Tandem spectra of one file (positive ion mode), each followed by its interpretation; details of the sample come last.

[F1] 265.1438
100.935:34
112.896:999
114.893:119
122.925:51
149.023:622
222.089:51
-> C15H21O4+; most likely C15H20O4 as [M+H]+. No structure assigned. Some main peaks are unassigned, so the spectrum may be mixed. Observed at 7.2 min.

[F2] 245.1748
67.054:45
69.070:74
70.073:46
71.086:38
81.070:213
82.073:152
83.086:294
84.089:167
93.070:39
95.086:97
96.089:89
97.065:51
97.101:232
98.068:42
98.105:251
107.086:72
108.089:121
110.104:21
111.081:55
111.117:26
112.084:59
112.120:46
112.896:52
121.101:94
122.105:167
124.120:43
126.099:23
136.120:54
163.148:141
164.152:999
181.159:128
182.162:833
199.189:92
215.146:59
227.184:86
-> C13H25O4+; most likely C13H24O4 as [M+H]+. No structure assigned. Some main peaks are unassigned, so the spectrum may be mixed. Observed at 7.2 min.

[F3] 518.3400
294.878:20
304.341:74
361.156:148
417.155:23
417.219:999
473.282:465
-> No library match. Tentative formulas, best first: C30H49NO4P+ (score 0.21, explains 69%). Losses from the precursor: C2H7N to 473.282. Observed at 7.3 min.

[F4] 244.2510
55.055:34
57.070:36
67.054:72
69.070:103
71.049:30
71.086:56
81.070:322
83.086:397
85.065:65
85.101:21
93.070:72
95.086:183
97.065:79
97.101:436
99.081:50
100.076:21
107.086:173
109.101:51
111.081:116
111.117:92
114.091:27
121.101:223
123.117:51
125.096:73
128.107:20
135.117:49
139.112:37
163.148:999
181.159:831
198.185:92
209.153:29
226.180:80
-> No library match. Formula: undetermined. Observed at 7.2 min.

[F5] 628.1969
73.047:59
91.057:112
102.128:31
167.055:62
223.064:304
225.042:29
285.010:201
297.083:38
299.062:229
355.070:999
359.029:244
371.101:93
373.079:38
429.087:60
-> Reads as siloxane background ion. Observed at 7.2 min.

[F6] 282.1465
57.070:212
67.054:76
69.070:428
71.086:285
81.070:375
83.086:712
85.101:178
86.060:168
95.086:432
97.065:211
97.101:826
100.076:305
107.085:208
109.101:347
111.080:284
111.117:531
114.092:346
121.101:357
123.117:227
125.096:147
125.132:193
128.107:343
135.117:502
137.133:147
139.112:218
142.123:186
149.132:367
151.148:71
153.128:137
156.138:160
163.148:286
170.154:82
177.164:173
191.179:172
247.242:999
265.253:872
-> Ion formula probably C13H25KNO3+. This ion alone may not settle the call. Observed at 7.2 min.
Peak assignments: 177.164 C13H21+ loss of H4KNO3 | 170.154 C10H20NO+ loss of C3H5KO2 | 163.148 C12H19+ loss of CH6KNO3 | 156.138 C9H18NO+ loss of C4H7KO2 | 153.128 C10H17O+ loss of C3H8KNO2 | 151.148 C11H19+ loss of C2H6KNO3 | 149.132 C11H17+ loss of C2H8KNO3 | 142.123 C8H16NO+ loss of C5H9KO2 | 139.112 C9H15O+ loss of C4H10KNO2 | 137.133 C10H17+ loss of C3H8KNO3 | 135.117 C10H15+ loss of C3H10KNO3 | 128.107 C7H14NO+ loss of C6H11KO2 | 125.132 C9H17+ loss of C4H8KNO3 | 125.096 C8H13O+ loss of C5H12KNO2 | 123.117 C9H15+ loss of C4H10KNO3 | 121.101 C9H13+ loss of C4H12KNO3 | 114.092 C6H12NO+ loss of C7H13KO2 | 111.117 C8H15+ loss of C5H10KNO3 | 111.080 C7H11O+ loss of C6H14KNO2 | 109.101 C8H13+ loss of C5H12KNO3 | 107.085 C8H11+ loss of C5H14KNO3 | 100.076 C5H10NO+ loss of C8H15KO2 | 97.101 C7H13+ loss of C6H12KNO3 | 97.065 C6H9O+ loss of C7H16KNO2 | 95.086 C7H11+ loss of C6H14KNO3 | 86.060 C4H8NO+ loss of C9H17KO2 | 85.101 C6H13+ loss of C7H12KNO3 | 83.086 C6H11+ loss of C7H14KNO3 | 81.070 C6H9+ | 71.086 C5H11+ | 69.070 C5H9+ | 67.054 C5H7+ | 57.070 C4H9+

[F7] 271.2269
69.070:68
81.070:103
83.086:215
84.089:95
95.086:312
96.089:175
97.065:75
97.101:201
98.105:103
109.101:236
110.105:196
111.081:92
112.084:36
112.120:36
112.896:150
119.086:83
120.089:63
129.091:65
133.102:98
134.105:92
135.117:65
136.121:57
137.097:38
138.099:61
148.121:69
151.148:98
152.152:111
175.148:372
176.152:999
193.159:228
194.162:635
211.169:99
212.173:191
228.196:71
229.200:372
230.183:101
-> Ion formula probably C16H31O3+. The call may need more than this one scan. Some main peaks are unassigned, so the spectrum may be mixed. Observed at 7.2 min.

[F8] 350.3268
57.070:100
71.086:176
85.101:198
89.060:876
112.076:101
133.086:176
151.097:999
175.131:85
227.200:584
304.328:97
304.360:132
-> Tentatively 2-[2-(2-tridecoxyethoxy)ethoxy]ethanol, CCCCCCCCCCCCCOCCOCCOCCO or a related isomer (C19H40O4, [M+NH4]+). Likely class: Organooxygen compounds. Observed at 7.3 min.
Peak assignments: 151.097 C6H15O4+ loss of C13H29N | 85.101 C6H13+ | 71.086 C5H11+ | 57.070 C4H9+
Possible structures for C19H40O4 [M+NH4]+ (probability): 2-[2-(2-tridecoxyethoxy)ethoxy]ethanol, CCCCCCCCCCCCCOCCOCCOCCO (0.62) | something else (0.38)

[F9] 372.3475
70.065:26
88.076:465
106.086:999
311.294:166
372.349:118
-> [M+H]+ of C22H45NO3; probably N,N-bis(2-hydroxyethyl)octadecanamide, CCCCCCCCCCCCCCCCCC(=O)N(CCO)CCO or a near isomer. Observed at 7.3 min.
Peak assignments: 372.349 precursor | 311.294 C20H39O2+ loss of C2H7NO | 106.086 C4H12NO2+ | 88.076 C4H10NO+
Possible structures for C22H45NO3 [M+H]+ (probability): N,N-bis(2-hydroxyethyl)octadecanamide, CCCCCCCCCCCCCCCCCC(=O)N(CCO)CCO (0.77) | something else (0.23)

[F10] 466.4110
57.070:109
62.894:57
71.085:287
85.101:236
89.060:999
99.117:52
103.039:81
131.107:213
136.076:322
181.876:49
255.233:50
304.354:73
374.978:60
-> Ion formula probably C25H56NO6+. Likely class: Organooxygen compounds. Observed at 7.2 min.
Peak assignments: 255.233 C16H31O2+ | 131.107 C7H15O2+ | 103.039 C4H7O3+ | 99.117 C7H15+ | 85.101 C6H13+ | 71.085 C5H11+ | 57.070 C4H9+

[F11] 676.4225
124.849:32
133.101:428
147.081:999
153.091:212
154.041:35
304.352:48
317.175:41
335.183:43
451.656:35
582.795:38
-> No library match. Tentative formulas, best first: C41H58NO7+ (score 0.34, explains 72%). Small ions: 153.091 C9H13O2+, 133.101 C10H13+. Observed at 7.2 min.

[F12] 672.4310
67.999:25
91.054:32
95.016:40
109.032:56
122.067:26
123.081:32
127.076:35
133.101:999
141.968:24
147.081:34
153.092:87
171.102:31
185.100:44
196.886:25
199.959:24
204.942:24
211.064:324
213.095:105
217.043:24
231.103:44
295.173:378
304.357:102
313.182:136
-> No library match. Formula: undetermined. Small ions: 153.092 C9H13O2+, 133.101 C10H13+. Observed at 7.3 min.

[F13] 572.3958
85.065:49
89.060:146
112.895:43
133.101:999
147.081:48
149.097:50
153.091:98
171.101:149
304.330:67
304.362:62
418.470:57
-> C34H54NO6+; most likely C34H50O6 as [M+NH4]+. No structure assigned. Observed at 7.3 min.
Peak assignments: 171.101 C9H15O3+ | 153.091 C9H13O2+ | 149.097 C10H13O+ | 147.081 C10H11O+ | 133.101 C10H13+ | 85.065 C5H9O+

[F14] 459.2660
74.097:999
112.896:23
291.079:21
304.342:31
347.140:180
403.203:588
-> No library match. Formula: undetermined. Losses from the precursor: C4H8 to 403.203. Small ions: 74.097 C4H12N+. Observed at 7.2 min.

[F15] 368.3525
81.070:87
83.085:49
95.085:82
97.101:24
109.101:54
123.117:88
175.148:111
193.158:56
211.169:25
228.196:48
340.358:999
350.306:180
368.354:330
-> Ion formula probably C23H46NO2+. Observed at 7.2 min.
Peak assignments: 368.354 precursor | 340.358 C22H46NO+ loss of CO | 228.196 C13H26NO2+ loss of C10H20 | 193.158 C13H21O+ loss of C10H25NO | 175.148 C13H19+ loss of C10H27NO2 | 123.117 C9H15+ | 109.101 C8H13+ | 95.085 C7H11+ | 83.085 C6H11+ | 81.070 C6H9+

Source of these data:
Sample origin: Komagataella phaffii
MS platform: Q Exactive HF
Preparation in this study: Yeast lipid extract; 2D LC with HILIC (BEH Amide) void volume passed to RP (HSS T3) column; Q Exactive HF, data-dependent MS/MS, positive mode.
Material: yeast cells lipid extract
Method: 2D HILIC-RP LC-MS/MS, positive mode, Q Exactive HF, data-dependent
Dataset: Komagataella phaffii lipids 2D RP HILIC
Tags: yeast, RP, HILIC, lipids
